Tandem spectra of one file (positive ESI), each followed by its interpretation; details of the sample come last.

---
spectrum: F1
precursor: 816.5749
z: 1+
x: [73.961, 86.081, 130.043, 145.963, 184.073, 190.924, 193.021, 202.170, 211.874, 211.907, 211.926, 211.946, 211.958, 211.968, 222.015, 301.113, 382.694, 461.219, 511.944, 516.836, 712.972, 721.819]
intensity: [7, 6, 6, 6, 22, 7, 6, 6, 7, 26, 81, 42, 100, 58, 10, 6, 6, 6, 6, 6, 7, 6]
Tentative composition C44H83NO10P+. The call may need more than this one scan. RT 487 s.

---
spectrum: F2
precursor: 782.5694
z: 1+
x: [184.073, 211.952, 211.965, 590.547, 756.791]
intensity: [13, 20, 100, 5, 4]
Tentative composition C44H81NO8P+. Much of the strong signal is not assigned to this ion. RT 447 s.

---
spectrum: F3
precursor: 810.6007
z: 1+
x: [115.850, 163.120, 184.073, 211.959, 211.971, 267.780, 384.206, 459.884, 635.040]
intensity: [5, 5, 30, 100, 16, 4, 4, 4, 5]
C46H85NO8P+; most likely C46H84NO8P as [M+H]+. No structure assigned. Class: Glycerophospholipids. (p = 0.87). RT 445 s.

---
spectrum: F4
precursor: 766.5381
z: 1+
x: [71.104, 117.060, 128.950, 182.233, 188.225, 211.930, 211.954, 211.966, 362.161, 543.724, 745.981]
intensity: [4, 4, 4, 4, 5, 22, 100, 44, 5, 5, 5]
Tentative composition C43H77NO8P+. Much of the strong signal is not assigned to this ion. RT 516 s.

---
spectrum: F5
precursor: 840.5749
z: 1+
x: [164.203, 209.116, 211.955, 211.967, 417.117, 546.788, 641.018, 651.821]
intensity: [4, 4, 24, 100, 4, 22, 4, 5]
Tentative composition C46H83NO10P+. RT 402 s.

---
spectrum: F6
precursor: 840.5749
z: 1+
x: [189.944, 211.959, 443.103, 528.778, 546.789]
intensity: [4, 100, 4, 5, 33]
Tentative composition C46H83NO10P+. (p = 0.58). RT 426 s.

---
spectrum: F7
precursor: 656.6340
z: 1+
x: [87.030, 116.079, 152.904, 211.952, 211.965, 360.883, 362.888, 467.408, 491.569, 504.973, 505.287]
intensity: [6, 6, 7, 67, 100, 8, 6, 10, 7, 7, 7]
Likely inorganic or metal-containing ion. (p = 0.65). RT 500 s.

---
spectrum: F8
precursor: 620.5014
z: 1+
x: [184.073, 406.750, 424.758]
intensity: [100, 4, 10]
Likely the lipid CerP 34:0;O2 (C34H70NO6P, [M+H]+). This scan alone may not settle the call. (p = 0.83). RT 423 s.

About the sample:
Organism or sample type: Saccharomyces cerevisiae
Instrument: Q Exactive
Material: yeast lipid extract spiked with target lipid standards
Method: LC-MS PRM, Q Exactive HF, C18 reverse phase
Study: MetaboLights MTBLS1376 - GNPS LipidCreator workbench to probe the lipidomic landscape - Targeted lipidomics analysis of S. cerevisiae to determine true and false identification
Tags: GNPS Metabolomics MetaboLights
MassIVE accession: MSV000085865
